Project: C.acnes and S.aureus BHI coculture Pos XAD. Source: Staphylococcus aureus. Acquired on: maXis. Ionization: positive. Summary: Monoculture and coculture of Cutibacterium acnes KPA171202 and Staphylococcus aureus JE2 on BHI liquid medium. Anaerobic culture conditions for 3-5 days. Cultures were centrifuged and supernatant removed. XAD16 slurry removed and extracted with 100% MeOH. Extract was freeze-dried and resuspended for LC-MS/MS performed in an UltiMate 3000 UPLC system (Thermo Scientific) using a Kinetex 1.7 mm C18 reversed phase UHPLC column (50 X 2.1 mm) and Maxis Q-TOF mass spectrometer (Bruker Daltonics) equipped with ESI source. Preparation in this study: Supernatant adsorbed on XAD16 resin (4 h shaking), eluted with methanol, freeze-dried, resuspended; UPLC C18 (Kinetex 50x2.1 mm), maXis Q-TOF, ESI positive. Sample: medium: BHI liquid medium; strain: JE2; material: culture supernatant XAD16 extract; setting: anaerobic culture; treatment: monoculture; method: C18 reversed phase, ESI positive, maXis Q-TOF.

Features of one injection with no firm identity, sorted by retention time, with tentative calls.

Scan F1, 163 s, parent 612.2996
187.107 = 32.0 = C8H15N2O3+, 211.108 = 10.6 = C10H15N2O3+, 256.130 = 14.9 = C12H14N7+, 268.127 = 23.1 = C10H16N6O3+•, 357.174 = 30.2, 358.176 = 10.9, 426.201 = 15.9 = C23H28N3O5+, 454.230 = 100.0, 455.228 = 25.5 = C24H31N4O5+, 612.294 = 16.0 = C26H42N7O10+ (precursor)
What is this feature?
Best ion formula, uncertain: C26H42N7O10+. Estimated probability 0.68.

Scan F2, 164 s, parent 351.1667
110.071 = 8.5 = C5H8N3+, 120.080 = 100.0 = C8H10N+, 130.049 = 69.2 = C5H8NO3+, 131.055 = 8.6, 143.080 = 6.4, 147.076 = 29.6 = C5H11N2O3+, 171.074 = 12.0, 175.118 = 6.9 = C6H15N4O2+, 177.101 = 51.4 = C10H13N2O+, 267.128 = 6.3
Best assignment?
[M+H]+ of C16H22N4O5; a weak lead is Gly-Phe-Gln, NCC(=O)NC(Cc1ccccc1)C(=O)NC(CCC(N)=O)C(=O)O or something close to it. Estimated probability 0.68.
Chance of each structure for C16H22N4O5 [M+H]+: Gly-Phe-Gln, NCC(=O)NC(Cc1ccccc1)C(=O)NC(CCC(N)=O)C(=O)O 0.68; not listed 0.32

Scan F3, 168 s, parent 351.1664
110.071 = 21.7 = C5H8N3+, 120.081 = 100.0 = C8H10N+, 124.037 = 13.0, 129.102 = 14.7 = C6H13N2O+, 130.049 = 72.7 = C5H8NO3+, 147.078 = 38.4 = C8H9N3+•, 171.078 = 10.5 = C10H9N3+•, 177.100 = 41.3, 267.132 = 12.1 = C13H19N2O4+ (C3H4N2O lost), 272.136 = 17.4 = C12H20N2O5+•
What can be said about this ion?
[M+H]+ of C16H22N4O5; a weak lead is Gly-Phe-Gln, NCC(=O)NC(Cc1ccccc1)C(=O)NC(CCC(N)=O)C(=O)O or something close to it. Estimated probability 0.51.
Chance of each structure for C16H22N4O5 [M+H]+: Gly-Phe-Gln, NCC(=O)NC(Cc1ccccc1)C(=O)NC(CCC(N)=O)C(=O)O 0.35; not listed 0.65

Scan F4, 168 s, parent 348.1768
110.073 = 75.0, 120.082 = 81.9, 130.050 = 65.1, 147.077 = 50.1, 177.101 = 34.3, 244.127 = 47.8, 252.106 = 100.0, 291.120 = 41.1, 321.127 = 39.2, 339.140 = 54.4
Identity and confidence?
By mass alone: 130.050 C5H8NO3+.

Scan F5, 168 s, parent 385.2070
110.071 = 12.5 = C5H8N3+, 127.086 = 23.4 = C6H11N2O+, 141.102 = 7.5 = C7H13N2O+, 143.080 = 27.4 = C6H11N2O2+, 155.080 = 27.7, 169.133 = 9.2 = C9H17N2O+, 171.076 = 30.0 = C7H11N2O3+, 211.153 = 12.4, 215.138 = 100.0 = C10H19N2O3+, 272.162 = 19.5 = C15H20N4O+•
Which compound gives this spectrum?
Best ion formula, uncertain: C17H29N4O6+. Estimated probability 0.56.

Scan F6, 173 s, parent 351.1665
110.071 = 19.1 = C5H8N3+, 120.080 = 100.0 = C8H10N+, 121.082 = 18.6, 124.037 = 13.2, 130.049 = 25.7 = C5H8NO3+, 147.077 = 20.1 = C5H11N2O3+, 177.103 = 26.9, 195.080 = 14.1 = C14H11O+, 207.086 = 15.3 = C9H11N4O2+, 272.130 = 15.6
What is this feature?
[M+H]+ of C16H22N4O5; a weak lead is Gly-Phe-Gln, NCC(=O)NC(Cc1ccccc1)C(=O)NC(CCC(N)=O)C(=O)O or something close to it. A better scan would help confirm this. Estimated probability 0.56.
Chance of each structure for C16H22N4O5 [M+H]+: Gly-Phe-Gln, NCC(=O)NC(Cc1ccccc1)C(=O)NC(CCC(N)=O)C(=O)O 0.56; not listed 0.44

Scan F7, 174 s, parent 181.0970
117.057 = 2.0, 118.065 = 2.2 = C8H8N+ (CH5NO2 lost), 120.961 = 2.2, 125.070 = 46.6 = C6H9N2O+ (C3H4O lost), 126.076 = 2.6, 130.065 = 5.7, 153.068 = 2.4, 153.101 = 12.7 = C8H13N2O+ (CO lost), 170.061 = 3.6, 181.096 = 100.0 = C9H13N2O2+ (precursor)
What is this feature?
Best ion formula, uncertain: C9H13N2O2+. Estimated probability 0.80.

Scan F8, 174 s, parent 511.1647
181.097 = 6.2 = C9H13N2O2+, 203.077 = 22.5 = C6H11N4O4+, 267.076 = 100.0, 268.079 = 11.3, 269.076 = 4.2
Best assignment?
Best ion formula, uncertain: C20H32N4NaO6S2+. Estimated probability 0.88.

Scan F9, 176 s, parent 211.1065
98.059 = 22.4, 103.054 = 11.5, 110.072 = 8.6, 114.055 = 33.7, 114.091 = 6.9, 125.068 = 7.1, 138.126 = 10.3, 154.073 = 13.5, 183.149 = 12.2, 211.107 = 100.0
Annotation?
Best ion formula, uncertain: C10H15N2O3+. A better scan would help confirm this.

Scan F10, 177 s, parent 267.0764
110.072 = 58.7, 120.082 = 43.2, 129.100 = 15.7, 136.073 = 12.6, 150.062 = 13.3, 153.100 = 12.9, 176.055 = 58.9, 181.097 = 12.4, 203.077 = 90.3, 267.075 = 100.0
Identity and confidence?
Best ion formula, uncertain: C10H16N2NaO3S+. This ion alone may not settle the call.

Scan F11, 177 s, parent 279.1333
103.054 = 13.1 = C8H7+, 110.070 = 10.7, 116.070 = 27.8 = C5H10NO2+, 119.049 = 28.1 = C8H7O+, 120.081 = 26.1 = C8H10N+, 130.051 = 11.7 = C8H6N2+•, 136.075 = 100.0 = C8H10NO+, 137.080 = 12.8, 175.116 = 12.1, 213.087 = 20.2 = C9H13N2O4+ (C5H6 lost)
Best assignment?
[M+H]+ of C14H18N2O4; a weak lead is tyrosyl-proline, NC(Cc1ccc(O)cc1)C(=O)N1CCCC1C(=O)O or something close to it. Estimated probability 0.51.
Chance of each structure for C14H18N2O4 [M+H]+: tyrosyl-proline, NC(Cc1ccc(O)cc1)C(=O)N1CCCC1C(=O)O 0.51; not listed 0.49

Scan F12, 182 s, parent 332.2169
110.072 = 20.9 = C5H8N3+, 113.070 = 9.7 = C5H9N2O+, 120.081 = 16.7 = C8H10N+, 129.101 = 11.6 = C6H13N2O+, 143.082 = 9.0 = C6H11N2O2+, 185.164 = 100.0 = C10H21N2O+, 186.169 = 10.9, 201.126 = 23.0 = C14H17O+, 213.158 = 15.5, 219.133 = 22.2 = C9H19N2O4+
Which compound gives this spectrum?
Best ion formula, uncertain: C15H30N3O5+. Estimated probability 0.69.
Chance of each structure for C15H29N3O5 [M+H]+: Leu-Val-Thr, CC(C)CC(N)C(=O)NC(C(=O)NC(C(=O)O)C(C)O)C(C)C 0.10; Thr-Val-Leu, CC(C)CC(NC(=O)C(NC(=O)C(N)C(C)O)C(C)C)C(=O)O 0.09; Ile-Val-Thr, CCC(C)C(N)C(=O)NC(C(=O)NC(C(=O)O)C(C)O)C(C)C 0.05; Thr-Val-Ile, CCC(C)C(NC(=O)C(NC(=O)C(N)C(C)O)C(C)C)C(=O)O 0.03; not listed 0.73

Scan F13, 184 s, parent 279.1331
107.050 = 4.0, 110.072 = 4.5, 116.071 = 25.7, 119.049 = 19.7 = C8H7O+, 120.080 = 15.7 = C8H10N+, 129.100 = 4.5, 132.065 = 6.2 = C5H10NO3+, 136.075 = 100.0 = C8H10NO+, 137.079 = 8.1, 146.061 = 4.2
Which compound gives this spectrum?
[M+H]+ of C14H18N2O4; probably tyrosyl-proline, NC(Cc1ccc(O)cc1)C(=O)N1CCCC1C(=O)O or a near isomer. Likely class: Carboxylic acids and derivatives. A better scan would help confirm this. Estimated probability 0.76.
Chance of each structure for C14H18N2O4 [M+H]+: tyrosyl-proline, NC(Cc1ccc(O)cc1)C(=O)N1CCCC1C(=O)O 0.45; not listed 0.55

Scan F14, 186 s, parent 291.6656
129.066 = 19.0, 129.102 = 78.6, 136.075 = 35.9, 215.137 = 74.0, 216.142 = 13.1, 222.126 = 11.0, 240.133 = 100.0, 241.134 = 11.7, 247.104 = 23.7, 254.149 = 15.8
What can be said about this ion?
Unassigned.

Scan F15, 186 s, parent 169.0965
96.081 = 40.5 = C6H10N+ (C2H3NO2 lost), 98.060 = 89.7 = C5H8NO+ (C3H5NO lost), 104.054 = 8.3, 113.110 = 9.3, 125.105 = 7.4, 141.102 = 23.6 = C7H13N2O+ (CO lost), 152.072 = 11.6, 154.073 = 10.5 = C7H10N2O2+•, 167.076 = 14.2, 169.097 = 100.0 = C8H13N2O2+ (precursor)
Annotation?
Likely formula C8H12N2O2 ([M+H]+, ion C8H13N2O2+). A better scan would help confirm this. Estimated probability 0.91.
Chance of each structure for C8H12N2O2 [M+H]+: Cyclo(-Ala-Pro), CC1N=C(O)C2CCCN2C1=O 0.47; 3-methyl-6-propan-2-ylidenepiperazine-2,5-dione, CC(C)=C1NC(=O)C(C)NC1=O 0.08; CC1C(=O)NC(=O)C2CCCN12 0.03; not listed 0.42

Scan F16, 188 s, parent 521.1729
102.054 = 32.9 = C4H8NO2+, 116.070 = 17.5 = C5H10NO2+, 130.051 = 20.7, 148.061 = 31.0 = C5H10NO4+, 182.043 = 21.8 = C8H8NO4+, 213.086 = 20.4 = C9H13N2O4+, 217.082 = 100.0 = C8H13N2O5+, 241.081 = 61.8 = C10H13N2O5+, 245.076 = 72.4 = C9H13N2O6+, 259.092 = 84.4 = C10H15N2O6+
What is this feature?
Likely formula C19H28N4O13 ([M+H]+, ion C19H29N4O13+). Estimated probability 0.84.
Chance of each structure for C19H28N4O13 [M+H]+: NC(CC(=O)O)C(=O)NC(CCC(=O)O)C(=O)NC(CCC(=O)O)C(=O)NC(CCC(=O)O)C(=O)O (in silico) 0.09; NC(CC(=O)O)C(=O)NC(CCC(=O)O)C(=O)NC(CCC(=O)NC(CCC(=O)O)C(=O)O)C(=O)O (in silico) 0.03; not listed 0.88

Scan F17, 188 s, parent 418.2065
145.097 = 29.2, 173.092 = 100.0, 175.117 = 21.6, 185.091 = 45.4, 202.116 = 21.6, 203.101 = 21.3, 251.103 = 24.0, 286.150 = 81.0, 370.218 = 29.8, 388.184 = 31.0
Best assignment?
By mass alone: 173.092 C7H13N2O3+, 145.097 C6H13N2O2+.

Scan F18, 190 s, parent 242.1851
113.108 = 30.8, 125.069 = 11.0, 129.102 = 12.2 = C6H13N2O+, 141.102 = 49.7 = C7H13N2O+, 152.143 = 17.5 = C10H18N+ (C2H6N2O2 lost), 170.104 = 12.2, 181.097 = 100.0, 197.163 = 45.9 = C11H21N2O+ (CH3NO lost), 225.160 = 74.1 = C12H21N2O2+ (NH3 lost), 242.188 = 11.2 = C12H24N3O2+ (precursor)
What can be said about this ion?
Likely formula C12H23N3O2 ([M+H]+, ion C12H24N3O2+). Estimated probability 0.82.
Chance of each structure for C12H23N3O2 [M+H]+: 3-(4-aminobutyl)-6-(2-methylpropyl)piperazine-2,5-dione, CC(C)CC1NC(=O)C(CCCCN)NC1=O 0.25; 3-(4-aminobutyl)-6-[(2S)-butan-2-yl]piperazine-2,5-dione, CCC(C)C1NC(=O)C(CCCCN)NC1=O (in silico) 0.06; not listed 0.69

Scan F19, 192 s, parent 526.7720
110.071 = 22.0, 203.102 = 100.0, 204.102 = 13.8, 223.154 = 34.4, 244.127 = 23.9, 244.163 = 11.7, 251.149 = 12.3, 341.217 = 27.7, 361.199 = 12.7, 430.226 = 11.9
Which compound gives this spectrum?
By mass alone: 110.071 C5H8N3+.

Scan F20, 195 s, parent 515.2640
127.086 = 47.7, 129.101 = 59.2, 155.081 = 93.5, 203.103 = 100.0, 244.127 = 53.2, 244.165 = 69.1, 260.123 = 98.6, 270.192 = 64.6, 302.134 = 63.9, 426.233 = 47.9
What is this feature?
By mass alone: 155.081 C7H11N2O2+, 127.086 C6H11N2O+.

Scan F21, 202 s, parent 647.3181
227.114 = 8.6 = C9H15N4O3+, 229.154 = 13.4 = C11H21N2O3+, 244.140 = 15.1 = C9H18N5O3+, 255.107 = 8.4, 272.136 = 10.2, 470.234 = 10.4, 566.292 = 19.9 = C25H40N7O8+ (CH7NOS lost), 583.318 = 100.0 = C25H43N8O8+ (CH4OS lost), 584.323 = 31.7, 647.317 = 76.4 = C26H47N8O9S+ (precursor)
Best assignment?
Best ion formula, uncertain: C26H47N8O9S+. Estimated probability 0.87.

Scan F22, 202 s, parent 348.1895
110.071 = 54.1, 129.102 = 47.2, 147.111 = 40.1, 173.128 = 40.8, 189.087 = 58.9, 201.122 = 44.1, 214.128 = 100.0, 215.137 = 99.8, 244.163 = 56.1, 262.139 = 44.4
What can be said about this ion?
By mass alone: 173.128 C8H17N2O2+, 129.102 C6H13N2O+, 110.071 C5H8N3+.

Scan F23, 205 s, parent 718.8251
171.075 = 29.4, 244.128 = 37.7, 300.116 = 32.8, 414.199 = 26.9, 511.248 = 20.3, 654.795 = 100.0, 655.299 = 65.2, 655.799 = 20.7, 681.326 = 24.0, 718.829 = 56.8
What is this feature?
By mass alone: 171.075 C7H11N2O3+.

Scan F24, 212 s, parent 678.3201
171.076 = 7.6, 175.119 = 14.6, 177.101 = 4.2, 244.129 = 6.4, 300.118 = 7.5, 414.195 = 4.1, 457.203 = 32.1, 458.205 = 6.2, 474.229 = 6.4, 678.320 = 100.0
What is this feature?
By mass alone: 171.076 C7H11N2O3+.

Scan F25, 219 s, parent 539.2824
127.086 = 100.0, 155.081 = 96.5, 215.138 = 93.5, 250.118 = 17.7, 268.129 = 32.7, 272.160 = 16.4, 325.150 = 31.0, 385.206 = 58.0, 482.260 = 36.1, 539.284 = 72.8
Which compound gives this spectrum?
By mass alone: 155.081 C7H11N2O2+, 127.086 C6H11N2O+. Tentative formulas, best first: C27H40N4NaO6+, score 0.09.

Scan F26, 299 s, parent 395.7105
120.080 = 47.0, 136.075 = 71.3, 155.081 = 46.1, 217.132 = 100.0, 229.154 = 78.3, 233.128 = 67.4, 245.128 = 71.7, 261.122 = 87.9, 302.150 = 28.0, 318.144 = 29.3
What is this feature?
By mass alone: 120.080 C8H10N+.

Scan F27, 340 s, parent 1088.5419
261.122 = 41.4 = C14H17N2O3+, 376.185 = 83.8, 453.209 = 66.5, 454.211 = 17.2, 489.271 = 17.7, 572.282 = 17.0, 600.275 = 100.0, 601.282 = 37.1, 713.361 = 55.7, 714.364 = 25.3
Which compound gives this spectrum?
Best ion formula, uncertain: C53H74N11O14+. Estimated probability 0.52.

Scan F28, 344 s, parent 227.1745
98.097 = 9.3, 113.035 = 15.7 = C4H5N2O2+, 114.040 = 14.3, 114.090 = 46.1, 115.095 = 7.7, 154.158 = 100.0 = C10H20N+ (C2H3NO2 lost), 155.165 = 9.6, 182.153 = 69.0 = C11H20NO+ (CH3NO lost), 199.179 = 12.4 = C11H23N2O+ (CO lost), 227.174 = 34.6 = C12H23N2O2+ (precursor)
What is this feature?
Best ion formula, uncertain: C12H23N2O2+. This spectrum alone may not be enough to confirm it. Estimated probability 0.84.
Chance of each structure for C12H22N2O2 [M+H]+: Cyclo(L-leucyl-leucyl), CC(C)CC1NC(=O)C(CC(C)C)NC1=O 0.35; Cyclo-(Leu-Ile), CCC(C)C1N=C(O)C(CC(C)C)N=C1O 0.04; cyclo(L-isoleucyl-isoleucyl), CCC(C)C1NC(=O)C(C(C)CC)NC1=O 0.03; not listed 0.58

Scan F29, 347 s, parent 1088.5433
261.122 = 48.9 = C14H17N2O3+, 376.184 = 78.5, 377.188 = 16.7, 453.208 = 67.9, 454.210 = 17.3, 489.270 = 15.8, 600.276 = 100.0, 601.279 = 37.2, 713.361 = 48.0, 714.363 = 17.6
Best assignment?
Best ion formula, uncertain: C53H74N11O14+. Estimated probability 0.52.

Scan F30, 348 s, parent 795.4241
225.123 = 8.3 = C11H17N2O3+, 230.113 = 100.0 = C9H16N3O4+, 231.117 = 11.7, 329.181 = 8.2, 354.165 = 37.1, 355.171 = 8.8, 439.254 = 26.6, 467.249 = 39.4, 468.252 = 10.9, 566.319 = 11.5 = C32H44N3O6+
Identity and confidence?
Likely formula C36H58N8O12 ([M+H]+, ion C36H59N8O12+). Estimated probability 0.78.
Chance of each structure for C36H58N8O12 [M+H]+: CCC(C)C(NC(=O)C(CCC(=O)O)NC(=O)C(CC(C)C)NC(=O)C1CCC(=O)N1)C(=O)NC(C(=O)N1CCCC1C(=O)NC(CC(N)=O)C(=O)O)C(C)C (in silico) 0.08; CCC(C)C(NC(=O)C1CCC(=O)N1)C(=O)NC(CCC(=O)O)C(=O)NC(C(=O)NC(C(=O)N1CCCC1C(=O)NC(CC(N)=O)C(=O)O)C(C)C)C(C)CC (in silico) 0.03; not listed 0.89

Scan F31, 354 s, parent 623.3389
167.081 = 8.3 = C8H11N2O2+, 183.148 = 5.8 = C10H19N2O+, 212.102 = 34.7 = C9H14N3O3+, 229.154 = 100.0 = C11H21N2O3+, 230.158 = 9.8, 281.148 = 24.8 = C14H21N2O4+, 309.145 = 23.7, 395.192 = 5.4 = C18H27N4O6+, 477.989 = 6.6, 540.004 = 14.9
Identity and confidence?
Best ion formula, uncertain: C29H47N6O9+. Estimated probability 0.65.

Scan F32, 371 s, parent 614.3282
116.070 = 7.6 = C5H10NO2+, 183.148 = 37.2, 194.055 = 10.6 = C8H8N3O3+, 211.143 = 34.6 = C11H19N2O2+, 229.153 = 12.4 = C11H21N2O3+, 261.133 = 100.0, 262.136 = 15.6, 289.128 = 34.2, 326.208 = 8.8, 386.180 = 5.6 = C19H24N5O4+
Identity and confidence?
Best ion formula, uncertain: C30H44N7O7+. Estimated probability 0.57.

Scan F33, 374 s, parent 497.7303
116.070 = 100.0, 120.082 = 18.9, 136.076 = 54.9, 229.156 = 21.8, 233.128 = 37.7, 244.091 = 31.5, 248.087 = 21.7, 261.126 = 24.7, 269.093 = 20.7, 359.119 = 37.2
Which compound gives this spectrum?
By mass alone: 136.076 C8H10NO+, 116.070 C5H10NO2+.

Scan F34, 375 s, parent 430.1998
116.072 = 8.0, 126.054 = 10.4 = C6H8NO2+, 170.056 = 9.9 = C6H8N3O3+, 174.058 = 80.7 = C7H12NO2S+, 175.060 = 12.4, 202.051 = 14.9, 209.165 = 8.2 = C12H21N2O+, 229.154 = 100.0 = C11H21N2O3+, 230.160 = 12.0, 382.199 = 9.7
What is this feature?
Best ion formula, uncertain: C19H32N3O6S+. Estimated probability 0.74.
